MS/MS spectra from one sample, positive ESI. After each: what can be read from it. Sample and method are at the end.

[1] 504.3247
strong (>30%): 319.1096 [C17H20O4P+] 375.1726 [C21H28O4P+] 431.2349 [C25H36O4P+ loss of C4H11N]
medium (5-30%): 263.0468 [C13H12O4P+] 487.2977 [C29H44O4P+ loss of NH3]
What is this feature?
[M+NH4]+ of C29H43O4P; best candidate, uncertain: CC(C)(C)c1cc2c(c(C(C)(C)C)c1)OP(=O)(O)Oc1c(cc(C(C)(C)C)cc1C(C)(C)C)C2. Observed at 5.6 min.
Possible structures for C29H43O4P [M+NH4]+ (probability): CC(C)(C)c1cc2c(c(C(C)(C)C)c1)OP(=O)(O)Oc1c(cc(C(C)(C)C)cc1C(C)(C)C)C2: 0.63; other: 0.37

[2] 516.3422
strong (>30%): 516.3415 [precursor]
medium (5-30%): 332.2205 [C18H31NNaO3+] 399.2994 445.3055
weak (<5%): 91.9088 116.0390 214.8551 224.2137
What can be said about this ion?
C27H47N3NaO5+; most likely C27H47N3O5 as [M+Na]+. No structure assigned. Observed at 5.3 min.

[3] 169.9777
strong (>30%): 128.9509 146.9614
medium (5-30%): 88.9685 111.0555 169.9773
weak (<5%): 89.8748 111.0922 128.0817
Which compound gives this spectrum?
Reads as inorganic or metal-containing ion. Observed at 5.3 min.

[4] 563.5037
strong (>30%): 81.0702 [C6H9+] 83.0858 [C6H11+] 95.0856 [C7H11+] 563.5042 [precursor]
medium (5-30%): 85.1014 [C6H13+] 93.0701 [C7H9+] 97.1012 [C7H13+] 109.1013 [C8H13+] 121.1010 [C9H13+] 135.1172 [C10H15+] 416.8976
weak (<5%): 79.0541 [C6H7+] 101.0668 208.7810 250.1053 375.1888 435.5180 544.6962
Which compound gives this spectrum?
Ion formula probably C36H67O4+. Observed at 5.4 min.

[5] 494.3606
strong (>30%): 86.0966 [C5H12N+] 264.2325 [C17H30NO+]
medium (5-30%): 95.0857 [C7H11+] 112.1123 [C7H14N+] 154.1593 [C10H20N+] 158.1179 [C8H16NO2+] 161.1327 [C12H17+] 179.1432 [C12H19O+] 196.1698 [C12H22NO+] 203.1393 [C9H19N2O3+] 225.1967 [C13H25N2O+] 253.1917 [C14H25N2O2+] 271.2015 [C14H27N2O3+] 282.2428 [C17H32NO2+] 292.2271 [C18H30NO2+] 310.2377 [C18H32NO3+] 353.2761 466.3643 [C26H48N3O4+ loss of CO]
weak (<5%): 81.0701 [C6H9+] 95.0493 107.0855 119.0857 137.1325 208.1706 377.3167 [C23H41N2O2+] 381.2764 [C21H37N2O4+] 423.3235 494.3593 [precursor]
Identity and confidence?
C27H48N3O5+; most likely C27H47N3O5 as [M+H]+. No structure assigned. Observed at 5.2 min.

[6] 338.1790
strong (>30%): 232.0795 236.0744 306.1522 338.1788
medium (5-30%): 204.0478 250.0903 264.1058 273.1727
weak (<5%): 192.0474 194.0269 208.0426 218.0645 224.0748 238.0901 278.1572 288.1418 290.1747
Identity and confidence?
Neutral losses: CH4O to 306.1522. Candidate ion formulas, none certain: C18H28NO3S+, score 0.59. If right, neutral C18H27NO3S, [M+H]+. Under C18H28NO3S+: main product ions: 306.1522 C17H24NO2S+, 264.1058 C14H18NO2S+, 250.0903 C13H16NO2S+, 236.0744 C12H14NO2S+. Observed at 5.5 min.

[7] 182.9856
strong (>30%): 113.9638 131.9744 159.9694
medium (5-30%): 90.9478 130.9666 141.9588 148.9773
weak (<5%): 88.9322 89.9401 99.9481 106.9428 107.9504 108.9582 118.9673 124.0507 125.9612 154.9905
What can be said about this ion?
Reads as inorganic or metal-containing ion. Observed at 5.3 min.

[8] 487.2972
strong (>30%): 251.1185 263.0466 [C13H12O4P+] 319.1094 [C17H20O4P+] 375.1727 [C21H28O4P+] 487.2962 [precursor]
medium (5-30%): 431.2342 [C25H36O4P+ loss of C4H8] 459.2618
weak (<5%): 89.0538 93.9952 226.1095 239.1192 296.8984 447.9564 472.2688
Which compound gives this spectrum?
[M+H]+ of C29H43O4P; best candidate, uncertain: CC(C)(C)c1cc2c(c(C(C)(C)C)c1)OP(=O)(O)Oc1c(cc(C(C)(C)C)cc1C(C)(C)C)C2. Observed at 5.7 min.
Possible structures for C29H43O4P [M+H]+ (probability): CC(C)(C)c1cc2c(c(C(C)(C)C)c1)OP(=O)(O)Oc1c(cc(C(C)(C)C)cc1C(C)(C)C)C2: 0.52; CC(C)(C)c1ccc2c(C(C)(C)C)c1Cc1c(C(C)(C)C)ccc(c1C(C)(C)C)OP(=O)(O)O2: 0.04; COP1(=O)Oc2c(cc(C(C)(C)C)cc2C(C)(C)C)-c2cc(C(C)(C)C)cc(C(C)(C)C)c2O1: 0.04; CC(C)(C)c1cc2c(c(C(C)(C)C)c1)Cc1c(cc(C(C)(C)C)cc1C(C)(C)C)OP(=O)(O)O2: 0.04; other: 0.36

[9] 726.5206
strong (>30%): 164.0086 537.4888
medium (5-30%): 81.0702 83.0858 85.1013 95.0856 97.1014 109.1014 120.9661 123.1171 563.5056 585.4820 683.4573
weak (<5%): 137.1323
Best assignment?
Ion formula probably C37H75NO10P+. What was isolated is the M+2 isotope of that ion. Observed at 5.4 min.

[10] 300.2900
strong (>30%): 283.2632 [C18H35O2+ loss of NH3] 300.2900 [precursor]
medium (5-30%): 81.0702 [C6H9+] 85.1012 [C6H13+] 95.0855 [C7H11+] 109.1014 [C8H13+] 282.2788 [C18H36NO+ loss of H2O]
weak (<5%): 83.0858 [C6H11+] 97.1015 123.1171 139.0218 179.9276 239.2383
Best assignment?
Likely Palmitoylethanolamide, CCCCCCCCCCCCCCCC(=O)NCCO or a close isomer (C18H37NO2, [M+H]+). Observed at 5.5 min.
Possible structures for C18H37NO2 [M+H]+ (probability): Palmitoylethanolamide, CCCCCCCCCCCCCCCC(=O)NCCO: 0.76; 2-aminoethyl hexadecanoate, CCCCCCCCCCCCCCCC(=O)OCCN: 0.04; other: 0.20

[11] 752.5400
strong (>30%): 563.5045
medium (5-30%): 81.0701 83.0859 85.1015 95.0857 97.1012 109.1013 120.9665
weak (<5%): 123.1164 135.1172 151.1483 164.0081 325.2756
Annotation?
By mass alone: 109.1013 C8H13+, 97.1012 C7H13+, 95.0857 C7H11+, 85.1015 C6H13+, 83.0859 C6H11+, 81.0701 C6H9+. Observed at 5.5 min.

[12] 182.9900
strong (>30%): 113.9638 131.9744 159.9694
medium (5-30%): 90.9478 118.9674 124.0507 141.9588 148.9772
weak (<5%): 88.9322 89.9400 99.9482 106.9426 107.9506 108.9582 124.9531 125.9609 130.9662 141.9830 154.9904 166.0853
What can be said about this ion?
Reads as inorganic or metal-containing ion. Observed at 5.6 min.

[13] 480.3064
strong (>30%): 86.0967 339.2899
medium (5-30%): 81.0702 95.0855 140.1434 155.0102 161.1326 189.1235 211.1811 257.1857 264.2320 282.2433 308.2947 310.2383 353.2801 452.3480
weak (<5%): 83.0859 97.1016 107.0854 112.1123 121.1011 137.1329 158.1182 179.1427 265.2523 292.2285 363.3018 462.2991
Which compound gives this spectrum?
By mass alone: 161.1326 C12H17+, 140.1434 C9H18N+, 95.0855 C7H11+, 86.0967 C5H12N+, 81.0702 C6H9+. Often a marker: 86.0967 (leucine or isoleucine immonium); isomers are possible. Candidate ion formulas, none certain: C25H42N3O6+, score 0.11. Observed at 5.2 min.

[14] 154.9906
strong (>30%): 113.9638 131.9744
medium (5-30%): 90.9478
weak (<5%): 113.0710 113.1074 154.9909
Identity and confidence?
Reads as inorganic or metal-containing ion. Observed at 5.3 min.

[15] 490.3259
strong (>30%): 490.3253 [precursor]
medium (5-30%): 306.2051 [C16H29NNaO3+] 373.2825 [C21H38N2NaO2+] 419.2877 [C22H40N2NaO4+ loss of C3H5NO]
weak (<5%): 154.0838 [C6H13NNaO2+] 179.1773 423.4270 463.2463
Annotation?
C25H45N3NaO5+; most likely C25H45N3O5 as [M+Na]+. No structure assigned. Observed at 5.1 min.

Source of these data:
The study covers: Pseudomonas, Bacillus
Acquired on: Q Exactive
Preparation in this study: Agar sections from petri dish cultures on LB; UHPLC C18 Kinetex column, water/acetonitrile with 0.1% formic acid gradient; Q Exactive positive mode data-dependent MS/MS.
Time: 48 h
Medium: LB agar
Data set: Pseud Bac timecourse 2
